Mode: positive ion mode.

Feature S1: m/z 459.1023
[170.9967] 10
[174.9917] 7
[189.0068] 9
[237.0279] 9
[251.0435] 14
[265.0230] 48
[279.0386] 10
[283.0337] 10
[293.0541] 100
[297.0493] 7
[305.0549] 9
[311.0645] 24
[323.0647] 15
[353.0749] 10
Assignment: Ranked ion formulas (unconfirmed): C17H25NaO11P+ (score 0.19, explains 97%). Losses from the precursor: C6H12O6 to 279.0386. Eluted at 112 s.

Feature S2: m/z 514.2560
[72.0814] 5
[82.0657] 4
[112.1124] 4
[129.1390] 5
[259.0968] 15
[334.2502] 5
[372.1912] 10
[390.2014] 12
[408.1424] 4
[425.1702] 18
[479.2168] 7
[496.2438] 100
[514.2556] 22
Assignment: Tentative composition C27H36N3O7+. Eluted at 115 s.
Peaks:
- 72.0814 C4H10N+
- 129.1390 C7H17N2+
- 259.0968 C15H15O4+
- 334.2502 C19H32N3O2+ loss of C8H4O5
- 372.1912 C20H26N3O4+ loss of C7H10O3
- 390.2014 C20H28N3O5+ loss of C7H8O2
- 425.1702 C23H25N2O6+ loss of C4H11NO
- 479.2168 C27H31N2O6+ loss of H2O + NH3
- 496.2438 C27H34N3O6+ loss of H2O
- 514.2556 C27H36N3O7+ precursor

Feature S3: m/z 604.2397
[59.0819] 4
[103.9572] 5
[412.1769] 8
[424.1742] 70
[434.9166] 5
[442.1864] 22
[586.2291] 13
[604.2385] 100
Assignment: Tentative composition C30H38NO12+. Eluted at 116 s.
Peaks:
- 412.1769 C23H26NO6+ loss of C7H12O6
- 424.1742 C24H26NO6+ loss of C6H12O6
- 442.1864 C24H28NO7+ loss of C6H10O5
- 586.2291 C30H36NO11+ loss of H2O
- 604.2385 C30H38NO12+ precursor

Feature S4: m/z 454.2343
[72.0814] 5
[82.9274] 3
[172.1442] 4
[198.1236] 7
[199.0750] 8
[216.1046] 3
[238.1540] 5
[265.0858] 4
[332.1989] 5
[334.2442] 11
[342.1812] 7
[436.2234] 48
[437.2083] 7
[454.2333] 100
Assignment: C25H32N3O5+; most likely C25H31N3O5 as [M+H]+. No structure assigned. Eluted at 117 s.
Peaks:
- 72.0814 C4H10N+
- 172.1442 C8H18N3O+
- 198.1236 C9H16N3O2+
- 199.0750 C13H11O2+
- 238.1540 C12H20N3O2+
- 265.0858 C17H13O3+ loss of C8H19N3O2
- 342.1812 C19H24N3O3+ loss of C6H8O2
- 436.2234 C25H30N3O4+ loss of H2O
- 437.2083 C25H29N2O5+ loss of NH3
- 454.2333 C25H32N3O5+ precursor

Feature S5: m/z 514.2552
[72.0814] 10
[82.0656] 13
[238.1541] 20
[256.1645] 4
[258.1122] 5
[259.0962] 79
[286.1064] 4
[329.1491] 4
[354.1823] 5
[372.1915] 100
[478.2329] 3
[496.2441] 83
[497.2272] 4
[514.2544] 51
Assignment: Ranked ion formulas (unconfirmed): C27H36N3O7+ (score 0.83, explains 97%). Top candidate: [M+H]+ of C27H35N3O7. Under C27H36N3O7+: assigned ions: 497.2272 C27H33N2O7+, 496.2441 C27H34N3O6+, 372.1915 C20H26N3O4+, 354.1823 C20H24N3O3+, 286.1064 C16H16NO4+, 259.0962 C15H15O4+, 258.1122 C15H16NO3+, 238.1541 C12H20N3O2+, 82.0656 C5H8N+, 72.0814 C4H10N+. Losses from the precursor: H2O to 496.2441. Eluted at 228 s.

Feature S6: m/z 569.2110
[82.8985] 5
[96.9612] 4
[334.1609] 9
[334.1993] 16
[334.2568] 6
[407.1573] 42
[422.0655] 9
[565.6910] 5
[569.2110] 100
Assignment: C27H34N2NaO10+; most likely C27H34N2O10 as [M+Na]+. No structure assigned. Another ion of the same compound would help confirm this. Eluted at 247 s.
Peaks:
- 334.1609 C25H20N+
- 334.1993 C17H29NNaO4+
- 407.1573 C21H24N2NaO5+ loss of C6H10O5
- 569.2110 C27H34N2NaO10+ precursor

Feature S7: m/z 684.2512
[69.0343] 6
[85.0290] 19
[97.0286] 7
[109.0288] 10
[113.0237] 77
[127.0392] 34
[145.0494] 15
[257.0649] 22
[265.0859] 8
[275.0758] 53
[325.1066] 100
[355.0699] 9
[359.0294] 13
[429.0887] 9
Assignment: Tentative composition C31H42NO16+. Eluted at 276 s.
Peaks:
- 69.0343 C4H5O+
- 85.0290 C4H5O2+
- 97.0286 C5H5O2+
- 109.0288 C6H5O2+
- 113.0237 C5H5O3+
- 127.0392 C6H7O3+
- 145.0494 C6H9O4+
- 257.0649 C11H13O7+
- 265.0859 C17H13O3+
- 275.0758 C11H15O8+
- 325.1066 C19H17O5+
- 359.0294 C16H9NO9+•
- 429.0887 C14H21O15+

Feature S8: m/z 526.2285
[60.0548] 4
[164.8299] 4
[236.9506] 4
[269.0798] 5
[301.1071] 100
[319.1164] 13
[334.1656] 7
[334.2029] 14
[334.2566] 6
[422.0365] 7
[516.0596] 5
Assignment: Tentative composition C25H36NO11+. Eluted at 278 s.
Peaks:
- 269.0798 C16H13O4+
- 301.1071 C17H17O5+
- 319.1164 C17H19O6+
- 334.1656 C18H24NO5+ loss of C7H12O6
- 334.2029 C19H28NO4+ loss of C6H8O7

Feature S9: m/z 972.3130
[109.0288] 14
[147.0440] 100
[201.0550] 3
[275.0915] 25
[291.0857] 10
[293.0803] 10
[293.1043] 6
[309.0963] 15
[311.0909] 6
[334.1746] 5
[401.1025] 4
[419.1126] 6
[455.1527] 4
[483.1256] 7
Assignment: Tentative composition C46H54NO22+. Eluted at 292 s.
Peaks:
- 109.0288 C6H5O2+
- 147.0440 C9H7O2+
- 275.0915 C15H15O5+
- 291.0857 C15H15O6+
- 293.0803 C18H13O4+
- 309.0963 C15H17O7+
- 311.0909 C18H15O5+
- 419.1126 C24H19O7+

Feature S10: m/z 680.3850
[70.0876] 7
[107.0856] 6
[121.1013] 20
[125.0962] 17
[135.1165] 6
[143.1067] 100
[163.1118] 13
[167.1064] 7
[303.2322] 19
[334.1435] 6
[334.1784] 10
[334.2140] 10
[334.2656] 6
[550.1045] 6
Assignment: C32H58NO14+; most likely C32H54O14 as [M+NH4]+. No structure assigned. Eluted at 299 s.
Peaks:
- 107.0856 C8H11+
- 121.1013 C9H13+
- 125.0962 C8H13O+
- 135.1165 C10H15+
- 143.1067 C8H15O2+
- 163.1118 C11H15O+
- 167.1064 C10H15O2+
- 303.2322 C20H31O2+
- 334.1435 C21H20NO3+
- 334.1784 C19H26O5+•

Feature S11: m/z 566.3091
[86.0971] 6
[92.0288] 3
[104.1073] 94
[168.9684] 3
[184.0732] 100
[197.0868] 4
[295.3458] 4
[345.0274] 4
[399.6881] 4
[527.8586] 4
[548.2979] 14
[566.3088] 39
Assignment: Tentative composition C26H49NO10P+. Eluted at 315 s.
Peaks:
- 86.0971 C5H12N+
- 104.1073 C5H14NO+
- 184.0732 C5H15NO4P+
- 548.2979 C26H47NO9P+ loss of H2O
- 566.3088 C26H49NO10P+ precursor

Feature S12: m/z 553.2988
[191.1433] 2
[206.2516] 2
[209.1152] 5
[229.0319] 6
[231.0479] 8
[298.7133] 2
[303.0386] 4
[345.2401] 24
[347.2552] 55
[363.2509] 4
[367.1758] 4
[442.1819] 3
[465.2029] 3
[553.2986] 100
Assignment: Tentative composition C27H46NaO10+. Eluted at 324 s.
Peaks:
- 191.1433 C13H19O+
- 209.1152 C10H18NaO3+
- 229.0319 C7H10NaO7+
- 231.0479 C7H12NaO7+
- 345.2401 C20H34NaO3+
- 347.2552 C20H36NaO3+
- 363.2509 C20H36NaO4+ loss of C7H10O6
- 367.1758 C19H27O7+ loss of C8H19NaO3
- 553.2986 C27H46NaO10+ precursor

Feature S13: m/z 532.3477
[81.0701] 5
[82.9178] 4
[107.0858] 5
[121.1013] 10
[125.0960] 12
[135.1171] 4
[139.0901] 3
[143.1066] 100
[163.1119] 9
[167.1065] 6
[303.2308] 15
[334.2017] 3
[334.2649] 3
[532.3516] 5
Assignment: Low-mass fragments fit 163.1119 C11H15O+, 121.1013 C9H13+. Eluted at 341 s.

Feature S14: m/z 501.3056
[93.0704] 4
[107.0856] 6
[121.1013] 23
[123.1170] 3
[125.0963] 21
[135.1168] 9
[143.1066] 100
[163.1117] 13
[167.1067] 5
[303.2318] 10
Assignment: C26H45O9+; most likely C26H44O9 as [M+H]+. No structure assigned. Eluted at 341 s.
Peaks:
- 93.0704 C7H9+
- 107.0856 C8H11+
- 121.1013 C9H13+
- 125.0963 C8H13O+
- 135.1168 C10H15+
- 143.1066 C8H15O2+
- 163.1117 C11H15O+
- 167.1067 C10H15O2+
- 303.2318 C20H31O2+ loss of C6H14O7

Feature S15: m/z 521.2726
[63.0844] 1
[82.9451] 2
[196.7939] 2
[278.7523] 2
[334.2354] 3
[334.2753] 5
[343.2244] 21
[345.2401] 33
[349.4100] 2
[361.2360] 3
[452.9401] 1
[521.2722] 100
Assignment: Tentative composition C26H42NaO9+. Eluted at 369 s.
Peaks:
- 343.2244 C20H32NaO3+ loss of C6H10O6
- 345.2401 C20H34NaO3+ loss of C6H8O6
- 521.2722 C26H42NaO9+ precursor

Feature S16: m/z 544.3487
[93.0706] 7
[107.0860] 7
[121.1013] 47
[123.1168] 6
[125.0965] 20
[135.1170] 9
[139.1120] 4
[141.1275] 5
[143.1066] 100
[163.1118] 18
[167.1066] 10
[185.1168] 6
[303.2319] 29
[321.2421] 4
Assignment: Tentative composition C28H50NO9+. Eluted at 370 s.
Peaks:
- 93.0706 C7H9+
- 107.0860 C8H11+
- 121.1013 C9H13+
- 123.1168 C9H15+
- 125.0965 C8H13O+
- 135.1170 C10H15+
- 139.1120 C9H15O+
- 141.1275 C9H17O+
- 143.1066 C8H15O2+
- 163.1118 C11H15O+
- 167.1066 C10H15O2+
- 185.1168 C10H17O3+
- 303.2319 C20H31O2+

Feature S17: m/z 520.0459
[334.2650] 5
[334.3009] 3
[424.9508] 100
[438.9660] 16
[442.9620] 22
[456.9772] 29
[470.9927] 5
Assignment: Likely inorganic or metal-containing ion. Eluted at 393 s.

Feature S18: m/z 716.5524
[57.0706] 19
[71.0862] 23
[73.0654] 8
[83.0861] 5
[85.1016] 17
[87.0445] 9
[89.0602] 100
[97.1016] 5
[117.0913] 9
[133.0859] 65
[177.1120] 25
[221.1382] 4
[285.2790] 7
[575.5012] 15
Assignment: [M+NH4]+ of C36H74O12; a weak lead is CCCCCCCCCCCCCCOCCOCCOCCOCCOCCOCCOCCOCCOCCOCCOCCO or something close to it. Likely class: Organooxygen compounds. Eluted at 479 s.
Peaks:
- 57.0706 C4H9+
- 71.0862 C5H11+
- 73.0654 C4H9O+
- 83.0861 C6H11+
- 85.1016 C6H13+
- 87.0445 C4H7O2+
- 89.0602 C4H9O2+
- 97.1016 C7H13+
- 117.0913 C6H13O2+
- 133.0859 C6H13O3+
- 177.1120 C8H17O4+
- 221.1382 C10H21O5+
- 285.2790 C18H37O2+
Candidates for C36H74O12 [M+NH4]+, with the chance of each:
- CCCCCCCCCCCCCCOCCOCCOCCOCCOCCOCCOCCOCCOCCOCCOCCO 0.55
- not listed 0.45

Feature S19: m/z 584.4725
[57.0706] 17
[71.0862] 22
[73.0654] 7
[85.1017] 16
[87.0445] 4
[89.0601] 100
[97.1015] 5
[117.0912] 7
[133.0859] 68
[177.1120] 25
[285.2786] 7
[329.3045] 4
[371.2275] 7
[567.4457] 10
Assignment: [M+NH4]+ of C30H62O9; a weak lead is CCCCCCCCCCCCCCOCCOCCOCCOCCOCCOCCOCCOCCO or something close to it. Likely class: Organooxygen compounds. Eluted at 487 s.
Peaks:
- 57.0706 C4H9+
- 71.0862 C5H11+
- 73.0654 C4H9O+
- 85.1017 C6H13+
- 87.0445 C4H7O2+
- 89.0601 C4H9O2+
- 97.1015 C7H13+
- 117.0912 C6H13O2+
- 133.0859 C6H13O3+
- 177.1120 C8H17O4+
- 285.2786 C18H37O2+
- 371.2275 C16H35O9+
- 567.4457 C30H63O9+ loss of NH3
Candidates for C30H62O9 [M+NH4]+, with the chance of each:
- CCCCCCCCCCCCCCOCCOCCOCCOCCOCCOCCOCCOCCO 0.56
- not listed 0.44

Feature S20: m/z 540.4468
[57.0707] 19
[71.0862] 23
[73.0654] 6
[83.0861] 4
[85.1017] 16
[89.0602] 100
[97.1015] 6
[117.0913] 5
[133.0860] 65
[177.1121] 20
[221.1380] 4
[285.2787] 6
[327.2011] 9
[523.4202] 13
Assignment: [M+NH4]+ of C28H58O8; a weak lead is CCCCCCCCCCCCCCOCCOCCOCCOCCOCCOCCOCCO or something close to it. Likely class: Organooxygen compounds. Eluted at 492 s.
Peaks:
- 57.0707 C4H9+
- 71.0862 C5H11+
- 73.0654 C4H9O+
- 85.1017 C6H13+
- 97.1015 C7H13+
- 117.0913 C6H13O2+
- 285.2787 C18H37O2+
- 327.2011 C14H31O8+
- 523.4202 C28H59O8+ loss of NH3
Candidates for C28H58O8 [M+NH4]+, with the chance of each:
- CCCCCCCCCCCCCCOCCOCCOCCOCCOCCOCCOCCO 0.57
- not listed 0.43

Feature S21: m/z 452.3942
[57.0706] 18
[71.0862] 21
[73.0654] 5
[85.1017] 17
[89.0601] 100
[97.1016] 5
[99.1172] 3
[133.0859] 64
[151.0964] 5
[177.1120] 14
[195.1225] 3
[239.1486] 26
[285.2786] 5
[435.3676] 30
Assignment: [M+NH4]+ of C24H50O6; a weak lead is CCCCCCCCCCCCCCOCCOCCOCCOCCOCCO or something close to it. Likely class: Organooxygen compounds. Eluted at 499 s.
Peaks:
- 57.0706 C4H9+
- 71.0862 C5H11+
- 73.0654 C4H9O+
- 85.1017 C6H13+
- 97.1016 C7H13+
- 151.0964 C6H15O4+
- 239.1486 C10H23O6+
- 435.3676 C24H51O6+ loss of NH3
Candidates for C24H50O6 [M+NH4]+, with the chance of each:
- CCCCCCCCCCCCCCOCCOCCOCCOCCOCCO 0.55
- not listed 0.45

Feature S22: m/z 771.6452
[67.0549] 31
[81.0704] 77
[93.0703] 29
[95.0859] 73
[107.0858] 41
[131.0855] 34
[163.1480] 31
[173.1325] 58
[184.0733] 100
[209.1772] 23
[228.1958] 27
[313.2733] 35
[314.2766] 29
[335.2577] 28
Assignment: Low-mass fragments fit 173.1325 C13H17+, 163.1480 C12H19+, 131.0855 C10H11+, 107.0858 C8H11+, 95.0859 C7H11+, 93.0703 C7H9+, 81.0704 C6H9+, 67.0549 C5H7+. Eluted at 500 s.

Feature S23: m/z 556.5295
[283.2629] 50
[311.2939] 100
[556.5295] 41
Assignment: Tentative composition C34H70NO4+. Eluted at 505 s.
Peaks:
- 283.2629 C18H35O2+
- 311.2939 C20H39O2+
- 556.5295 C34H70NO4+ precursor

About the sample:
Organism or sample type: Symphytum officinale
MS platform: Orbitrap Fusion
Setting: botanical garden, adult live plants
Material: flower
Title: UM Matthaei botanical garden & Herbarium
